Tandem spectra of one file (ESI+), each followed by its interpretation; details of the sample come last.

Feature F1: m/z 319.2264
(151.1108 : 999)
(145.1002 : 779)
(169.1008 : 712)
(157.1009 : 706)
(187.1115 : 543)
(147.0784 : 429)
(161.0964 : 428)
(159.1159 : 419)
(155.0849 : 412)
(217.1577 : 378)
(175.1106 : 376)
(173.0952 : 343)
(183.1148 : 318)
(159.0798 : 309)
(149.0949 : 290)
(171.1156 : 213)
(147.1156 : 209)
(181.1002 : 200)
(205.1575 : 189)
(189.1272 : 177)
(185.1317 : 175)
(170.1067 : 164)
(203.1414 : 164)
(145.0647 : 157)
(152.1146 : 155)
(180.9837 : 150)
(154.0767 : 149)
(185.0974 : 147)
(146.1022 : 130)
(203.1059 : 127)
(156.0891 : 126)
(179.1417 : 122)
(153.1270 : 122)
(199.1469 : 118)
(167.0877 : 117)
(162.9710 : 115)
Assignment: A weak lead: FA 20:5;O, C20H30O3, [M+H]+. Elutes at 161 s.
Fragment ions: 145.0647: C10H9O+ (C10H22O2 lost); 147.1156: C11H15+ (C9H16O3 lost); 149.0949: C10H13O+ (C10H18O2 lost); 151.1108: C10H15O+ (C10H16O2 lost); 153.1270: C10H17O+ (C10H14O2 lost); 154.0767: C12H10+•; 155.0849: C12H11+ (C8H20O3 lost); 159.0798: C11H11O+ (C9H20O2 lost); 161.0964: C11H13O+ (C9H18O2 lost); 169.1008: C13H13+ (C7H18O3 lost); 171.1156: C13H15+ (C7H16O3 lost); 173.0952: C12H13O+ (C8H18O2 lost); 175.1106: C12H15O+ (C8H16O2 lost); 179.1417: C12H19O+ (C8H12O2 lost); 185.1317: C14H17+ (C6H14O3 lost); 187.1115: C13H15O+ (C7H16O2 lost); 189.1272: C13H17O+ (C7H14O2 lost); 199.1469: C15H19+ (C5H12O3 lost); 203.1059: C13H15O2+ (C7H16O lost); 203.1414: C14H19O+ (C6H12O2 lost); 205.1575: C14H21O+ (C6H10O2 lost); 217.1577: C15H21O+ (C5H10O2 lost)

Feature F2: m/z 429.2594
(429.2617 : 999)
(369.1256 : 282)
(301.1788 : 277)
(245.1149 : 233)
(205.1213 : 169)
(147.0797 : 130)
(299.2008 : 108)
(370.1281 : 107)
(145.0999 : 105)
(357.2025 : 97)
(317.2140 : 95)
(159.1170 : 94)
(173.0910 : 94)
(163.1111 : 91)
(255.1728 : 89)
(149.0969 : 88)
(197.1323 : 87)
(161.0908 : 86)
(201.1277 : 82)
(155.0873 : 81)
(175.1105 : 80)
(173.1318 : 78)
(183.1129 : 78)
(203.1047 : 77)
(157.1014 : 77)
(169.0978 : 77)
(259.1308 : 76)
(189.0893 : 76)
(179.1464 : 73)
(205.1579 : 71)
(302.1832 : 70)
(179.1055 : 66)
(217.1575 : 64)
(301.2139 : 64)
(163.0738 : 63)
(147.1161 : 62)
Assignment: Low-mass fragments fit 173.1318 C13H17+, 173.0910 C7H13N2O3+, 163.1111 C11H15O+, 161.0908 C6H13N2O3+, 147.1161 C11H15+. Formula: undetermined. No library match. Elutes at 214 s.

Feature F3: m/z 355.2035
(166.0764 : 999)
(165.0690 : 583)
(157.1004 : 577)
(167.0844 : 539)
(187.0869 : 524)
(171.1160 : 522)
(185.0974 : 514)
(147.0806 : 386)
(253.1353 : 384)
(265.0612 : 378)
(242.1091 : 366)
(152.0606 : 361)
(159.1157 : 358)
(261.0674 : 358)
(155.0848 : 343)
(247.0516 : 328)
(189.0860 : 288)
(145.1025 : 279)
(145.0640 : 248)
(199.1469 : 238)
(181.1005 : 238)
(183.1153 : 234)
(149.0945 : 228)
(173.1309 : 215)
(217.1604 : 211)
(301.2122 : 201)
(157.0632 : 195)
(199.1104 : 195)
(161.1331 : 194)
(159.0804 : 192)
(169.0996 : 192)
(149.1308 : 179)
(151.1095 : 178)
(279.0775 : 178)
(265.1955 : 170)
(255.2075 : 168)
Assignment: Low-mass fragments fit 171.1160 C13H15+, 155.0848 C12H11+. Formula: undetermined. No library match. Elutes at 188 s.

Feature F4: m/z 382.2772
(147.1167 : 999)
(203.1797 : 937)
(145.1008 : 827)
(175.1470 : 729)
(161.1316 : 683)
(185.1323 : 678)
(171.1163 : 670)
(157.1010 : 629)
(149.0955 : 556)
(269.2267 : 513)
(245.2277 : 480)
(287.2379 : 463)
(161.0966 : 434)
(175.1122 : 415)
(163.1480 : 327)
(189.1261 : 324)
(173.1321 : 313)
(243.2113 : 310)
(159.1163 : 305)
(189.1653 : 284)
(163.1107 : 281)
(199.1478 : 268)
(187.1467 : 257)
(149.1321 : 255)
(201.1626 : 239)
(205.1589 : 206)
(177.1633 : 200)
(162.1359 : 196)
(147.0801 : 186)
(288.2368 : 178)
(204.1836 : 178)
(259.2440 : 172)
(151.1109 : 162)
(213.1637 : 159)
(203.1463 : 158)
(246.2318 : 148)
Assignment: Best ion formula, uncertain: C22H40NO2S+. Elutes at 220 s.
Fragment ions: 147.0801: C10H11O+; 147.1167: C11H15+; 149.0955: C10H13O+; 151.1109: C10H15O+; 163.1107: C11H15O+; 163.1480: C12H19+; 171.1163: C13H15+; 173.1321: C13H17+; 175.1470: C13H19+; 177.1633: C13H21+; 185.1323: C14H17+ (C8H23NO2S lost); 187.1467: C14H19+ (C8H21NO2S lost); 189.1261: C13H17O+ (C9H23NOS lost); 199.1478: C15H19+ (C7H21NO2S lost); 201.1626: C15H21+ (C7H19NO2S lost); 203.1463: C11H23OS+ (C11H17NO lost); 203.1797: C15H23+ (C7H17NO2S lost); 205.1589: C14H21O+ (C8H19NOS lost); 259.2440: C16H35S+ (C6H5NO2 lost)

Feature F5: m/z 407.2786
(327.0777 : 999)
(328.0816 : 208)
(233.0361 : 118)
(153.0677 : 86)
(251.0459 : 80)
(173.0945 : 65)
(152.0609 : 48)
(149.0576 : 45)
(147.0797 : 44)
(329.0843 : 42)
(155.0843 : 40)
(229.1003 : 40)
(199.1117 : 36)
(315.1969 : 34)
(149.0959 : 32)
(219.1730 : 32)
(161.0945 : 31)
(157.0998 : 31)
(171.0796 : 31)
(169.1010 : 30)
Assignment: Best ion formula, uncertain: C24H39O5+. A better scan would help confirm this. Much of the strong signal is not assigned to this ion. Elutes at 150 s.

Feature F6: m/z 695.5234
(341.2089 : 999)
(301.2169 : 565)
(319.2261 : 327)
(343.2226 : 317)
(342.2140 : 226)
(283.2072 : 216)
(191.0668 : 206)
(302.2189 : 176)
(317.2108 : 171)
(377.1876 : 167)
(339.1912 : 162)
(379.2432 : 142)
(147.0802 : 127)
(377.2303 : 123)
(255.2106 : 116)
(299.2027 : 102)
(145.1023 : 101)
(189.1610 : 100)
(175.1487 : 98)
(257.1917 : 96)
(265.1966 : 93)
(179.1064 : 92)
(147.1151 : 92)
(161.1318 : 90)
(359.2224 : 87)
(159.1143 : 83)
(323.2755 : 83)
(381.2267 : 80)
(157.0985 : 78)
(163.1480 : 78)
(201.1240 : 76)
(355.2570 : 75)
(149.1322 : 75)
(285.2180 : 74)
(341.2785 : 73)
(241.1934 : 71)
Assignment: Best ion formula, uncertain: C42H72NaO6+. Elutes at 181 s.
Fragment ions: 147.0802: C10H11O+; 163.1480: C12H19+; 179.1064: C11H15O2+; 191.0668: C9H12NaO3+; 201.1240: C12H18NaO+; 241.1934: C18H25+; 255.2106: C19H27+; 285.2180: C18H30NaO+; 317.2108: C20H29O3+; 319.2261: C20H31O3+; 339.1912: C20H28NaO3+; 343.2226: C20H32NaO3+; 377.2303: C22H33O5+; 379.2432: C20H36NaO5+; 381.2267: C21H33O6+

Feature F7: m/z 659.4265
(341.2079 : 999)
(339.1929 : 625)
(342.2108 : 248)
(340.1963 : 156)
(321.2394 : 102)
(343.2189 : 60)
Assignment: Best ion formula, uncertain: C40H60NaO6+. Elutes at 165 s.
Fragment ions: 321.2394: C18H34NaO3+; 341.2079: C20H30NaO3+

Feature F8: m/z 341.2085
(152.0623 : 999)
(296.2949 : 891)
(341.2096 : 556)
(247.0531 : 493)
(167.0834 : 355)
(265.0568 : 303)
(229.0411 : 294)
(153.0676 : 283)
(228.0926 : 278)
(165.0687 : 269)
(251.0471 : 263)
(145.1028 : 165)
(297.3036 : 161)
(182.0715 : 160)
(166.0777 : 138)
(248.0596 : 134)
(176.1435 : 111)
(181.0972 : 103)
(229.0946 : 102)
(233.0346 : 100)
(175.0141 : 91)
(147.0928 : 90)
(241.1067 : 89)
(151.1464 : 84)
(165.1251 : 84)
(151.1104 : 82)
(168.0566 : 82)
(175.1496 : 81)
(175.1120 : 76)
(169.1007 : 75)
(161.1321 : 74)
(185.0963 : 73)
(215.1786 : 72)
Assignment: Best ion formula, uncertain: C20H30NaO3+. Elutes at 174 s.

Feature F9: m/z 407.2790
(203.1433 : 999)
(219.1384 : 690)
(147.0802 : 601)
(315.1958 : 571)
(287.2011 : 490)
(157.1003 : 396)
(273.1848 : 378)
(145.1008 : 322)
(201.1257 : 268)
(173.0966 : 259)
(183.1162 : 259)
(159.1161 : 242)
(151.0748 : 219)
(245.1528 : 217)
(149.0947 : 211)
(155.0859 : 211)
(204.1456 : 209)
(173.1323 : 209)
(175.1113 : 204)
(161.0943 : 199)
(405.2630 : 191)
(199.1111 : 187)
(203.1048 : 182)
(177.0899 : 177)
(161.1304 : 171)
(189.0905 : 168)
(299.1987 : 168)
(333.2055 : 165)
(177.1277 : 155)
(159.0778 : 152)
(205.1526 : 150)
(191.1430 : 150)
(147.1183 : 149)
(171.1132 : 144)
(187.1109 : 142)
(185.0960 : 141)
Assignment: Best ion formula, uncertain: C24H39O5+. Elutes at 217 s.
Fragment ions: 147.0802: C10H11O+; 149.0947: C10H13O+; 151.0748: C9H11O2+; 155.0859: C12H11+; 173.1323: C13H17+; 175.1113: C12H15O+; 177.0899: C11H13O2+; 177.1277: C12H17O+; 183.1162: C14H15+; 185.0960: C13H13O+; 187.1109: C13H15O+; 189.0905: C12H13O2+; 191.1430: C13H19O+; 199.1111: C14H15O+; 203.1433: C14H19O+; 245.1528: C16H21O2+ (C8H18O3 lost); 273.1848: C18H25O2+ (C6H14O3 lost); 333.2055: C20H29O4+ (C4H10O lost)

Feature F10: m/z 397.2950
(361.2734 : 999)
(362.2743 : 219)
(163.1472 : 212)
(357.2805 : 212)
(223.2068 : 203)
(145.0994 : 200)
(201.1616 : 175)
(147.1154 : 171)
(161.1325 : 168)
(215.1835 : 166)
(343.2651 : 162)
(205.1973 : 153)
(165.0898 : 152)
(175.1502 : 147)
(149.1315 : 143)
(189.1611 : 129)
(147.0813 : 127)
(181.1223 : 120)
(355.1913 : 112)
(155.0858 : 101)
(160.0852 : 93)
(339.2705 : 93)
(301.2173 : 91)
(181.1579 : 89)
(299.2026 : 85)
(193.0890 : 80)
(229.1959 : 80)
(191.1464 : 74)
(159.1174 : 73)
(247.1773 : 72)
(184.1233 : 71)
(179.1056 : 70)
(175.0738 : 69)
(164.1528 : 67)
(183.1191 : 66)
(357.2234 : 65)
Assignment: Best ion formula, uncertain: C23H41O5+. Elutes at 218 s.
Fragment ions: 147.1154: C11H15+; 155.0858: C12H11+; 163.1472: C12H19+; 165.0898: C10H13O2+; 175.0738: C11H11O2+; 179.1056: C11H15O2+; 181.1223: C11H17O2+; 181.1579: C12H21O+; 361.2734: C23H37O3+ (2 H2O lost)

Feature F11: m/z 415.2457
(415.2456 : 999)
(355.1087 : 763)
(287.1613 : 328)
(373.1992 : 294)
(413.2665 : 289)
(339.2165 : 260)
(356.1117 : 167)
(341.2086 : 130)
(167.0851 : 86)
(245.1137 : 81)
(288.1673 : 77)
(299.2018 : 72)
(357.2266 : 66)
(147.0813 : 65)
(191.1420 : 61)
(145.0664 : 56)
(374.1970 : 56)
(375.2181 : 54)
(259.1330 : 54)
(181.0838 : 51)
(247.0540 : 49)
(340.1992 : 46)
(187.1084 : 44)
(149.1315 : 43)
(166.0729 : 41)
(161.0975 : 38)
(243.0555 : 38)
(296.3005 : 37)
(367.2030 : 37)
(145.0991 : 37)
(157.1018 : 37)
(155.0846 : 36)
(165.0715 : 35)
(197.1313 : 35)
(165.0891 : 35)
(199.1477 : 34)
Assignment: Best ion formula, uncertain: C23H36NaO5+. A better scan would help confirm this. Elutes at 191 s.

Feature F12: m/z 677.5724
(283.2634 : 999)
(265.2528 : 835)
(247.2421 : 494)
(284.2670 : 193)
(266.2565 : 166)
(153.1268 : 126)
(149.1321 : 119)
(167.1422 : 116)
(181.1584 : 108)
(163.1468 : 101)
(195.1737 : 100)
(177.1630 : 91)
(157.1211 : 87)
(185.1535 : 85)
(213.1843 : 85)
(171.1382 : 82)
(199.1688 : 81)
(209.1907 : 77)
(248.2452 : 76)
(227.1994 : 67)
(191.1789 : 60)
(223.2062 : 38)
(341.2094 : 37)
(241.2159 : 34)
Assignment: Best ion formula, uncertain: C42H77O6+. A better scan would help confirm this. Elutes at 185 s.
Fragment ions: 153.1268: C10H17O+; 157.1211: C9H17O2+; 163.1468: C12H19+; 167.1422: C11H19O+; 171.1382: C10H19O2+; 177.1630: C13H21+; 181.1584: C12H21O+; 185.1535: C11H21O2+; 191.1789: C14H23+; 195.1737: C13H23O+; 199.1688: C12H23O2+; 213.1843: C13H25O2+; 227.1994: C14H27O2+; 247.2421: C18H31+; 265.2528: C18H33O+; 283.2634: C18H35O2+

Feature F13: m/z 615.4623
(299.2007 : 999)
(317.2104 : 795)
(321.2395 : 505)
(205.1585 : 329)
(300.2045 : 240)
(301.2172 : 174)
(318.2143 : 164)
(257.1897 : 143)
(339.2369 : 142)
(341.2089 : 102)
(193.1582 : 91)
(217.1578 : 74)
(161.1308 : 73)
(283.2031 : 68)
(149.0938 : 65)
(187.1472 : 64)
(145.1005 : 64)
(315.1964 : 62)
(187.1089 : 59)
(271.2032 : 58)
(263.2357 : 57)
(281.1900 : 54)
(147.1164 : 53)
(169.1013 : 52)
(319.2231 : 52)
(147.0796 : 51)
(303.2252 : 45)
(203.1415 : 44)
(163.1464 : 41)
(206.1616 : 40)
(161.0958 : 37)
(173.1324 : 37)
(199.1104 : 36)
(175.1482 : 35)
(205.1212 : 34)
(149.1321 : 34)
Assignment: C38H63O6+; most likely C38H62O6 as [M+H]+. No structure assigned. Elutes at 169 s.
Fragment ions: 147.0796: C10H11O+; 147.1164: C11H15+; 169.1013: C13H13+; 187.1472: C14H19+; 193.1582: C13H21O+; 203.1415: C14H19O+; 205.1585: C14H21O+; 217.1578: C15H21O+; 257.1897: C18H25O+; 263.2357: C18H31O+; 281.1900: C20H25O+; 299.2007: C20H27O2+; 317.2104: C20H29O3+; 341.2089: C22H29O3+

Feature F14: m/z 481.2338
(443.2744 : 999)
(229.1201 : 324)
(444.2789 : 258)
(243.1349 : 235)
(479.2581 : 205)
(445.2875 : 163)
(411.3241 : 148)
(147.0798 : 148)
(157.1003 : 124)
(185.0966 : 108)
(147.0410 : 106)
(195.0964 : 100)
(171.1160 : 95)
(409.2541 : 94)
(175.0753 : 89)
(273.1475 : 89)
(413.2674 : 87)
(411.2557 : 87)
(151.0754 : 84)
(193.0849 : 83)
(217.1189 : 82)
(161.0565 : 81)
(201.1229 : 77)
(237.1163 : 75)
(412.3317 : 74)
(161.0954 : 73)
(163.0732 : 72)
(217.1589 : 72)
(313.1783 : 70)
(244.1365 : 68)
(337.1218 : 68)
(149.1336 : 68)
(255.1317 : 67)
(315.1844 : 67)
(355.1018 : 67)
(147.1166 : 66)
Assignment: Low-mass fragments fit 171.1160 C13H15+, 151.0754 C9H11O2+, 147.1166 C11H15+. Formula: undetermined. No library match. Elutes at 181 s.

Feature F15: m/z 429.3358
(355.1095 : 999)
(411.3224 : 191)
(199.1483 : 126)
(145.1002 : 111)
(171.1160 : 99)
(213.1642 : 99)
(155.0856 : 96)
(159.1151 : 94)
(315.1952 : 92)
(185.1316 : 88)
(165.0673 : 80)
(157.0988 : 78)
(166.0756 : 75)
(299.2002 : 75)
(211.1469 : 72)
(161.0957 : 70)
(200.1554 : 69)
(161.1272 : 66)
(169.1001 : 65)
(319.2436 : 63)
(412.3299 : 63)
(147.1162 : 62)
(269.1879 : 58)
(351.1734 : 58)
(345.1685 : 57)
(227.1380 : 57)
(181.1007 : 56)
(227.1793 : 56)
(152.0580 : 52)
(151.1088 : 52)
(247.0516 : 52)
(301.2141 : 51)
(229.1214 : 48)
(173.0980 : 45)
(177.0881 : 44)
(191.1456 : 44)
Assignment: The ion is C28H45O3+. Elutes at 180 s.

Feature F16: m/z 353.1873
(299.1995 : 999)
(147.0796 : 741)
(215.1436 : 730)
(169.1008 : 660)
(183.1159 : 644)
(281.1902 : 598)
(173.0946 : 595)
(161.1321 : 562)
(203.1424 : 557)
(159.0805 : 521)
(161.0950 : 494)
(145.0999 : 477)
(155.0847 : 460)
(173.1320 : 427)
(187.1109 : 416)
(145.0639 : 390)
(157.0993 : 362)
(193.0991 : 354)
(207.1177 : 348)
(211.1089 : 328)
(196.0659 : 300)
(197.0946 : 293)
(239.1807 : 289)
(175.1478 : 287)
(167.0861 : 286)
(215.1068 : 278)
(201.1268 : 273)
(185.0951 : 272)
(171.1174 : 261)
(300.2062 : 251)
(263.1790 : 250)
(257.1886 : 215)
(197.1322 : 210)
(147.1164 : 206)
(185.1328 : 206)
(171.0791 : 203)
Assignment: Best ion formula, uncertain: C20H30ClO3+. Elutes at 162 s.
Fragment ions: 145.0639: C10H9O+; 147.0796: C10H11O+; 147.1164: C11H15+; 155.0847: C12H11+ (C8H19ClO3 lost); 159.0805: C11H11O+ (C9H19ClO2 lost); 161.0950: C11H13O+ (C9H17ClO2 lost); 169.1008: C13H13+ (C7H17ClO3 lost); 171.0791: C12H11O+ (C8H19ClO2 lost); 173.0946: C12H13O+ (C8H17ClO2 lost); 173.1320: C13H17+ (C7H13ClO3 lost); 175.1478: C13H19+ (C7H11ClO3 lost); 183.1159: C14H15+ (C6H15ClO3 lost); 185.0951: C13H13O+ (C7H17ClO2 lost); 185.1328: C14H17+ (C6H13ClO3 lost); 187.1109: C13H15O+ (C7H15ClO2 lost); 193.0991: C9H18ClO2+ (C11H12O lost); 201.1268: C14H17O+ (C6H13ClO2 lost); 203.1424: C14H19O+ (C6H11ClO2 lost); 211.1089: C9H20ClO3+ (C11H10 lost); 257.1886: C18H25O+ (C2H5ClO2 lost); 263.1790: C20H23+ (H7ClO3 lost); 281.1902: C20H25O+ (H5ClO2 lost); 299.1995: C20H27O2+ (H3ClO lost); 300.2062: C20H28O2+•
Structure candidates for C20H29ClO3 [M+H]+, most likely first: chlorodihydroxyandrostenone, CC1(O)CCC2C3CCC4=CC(=O)CCC4(C)C3(Cl)C(O)CC21C (43%); not listed (57%)

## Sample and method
MS platform: maXis
Study design: Synthetic mixtures of acyl esters were made by esterification with fatty acids of different chain lengths and analysed by LC-MS/MS to create reference MS/MS spectra. These spectra support reverse metabolomics searches of public data. No biological comparison is designed.
Sample metadata: run type: standard; method: LC-MS/MS, maXis Q-ToF, positive mode; material: synthetic acyl ester mixture with fatty acid C20:4
Data set: Synthetic mixtures of acyl esters
Tags: acyl esters, lipid
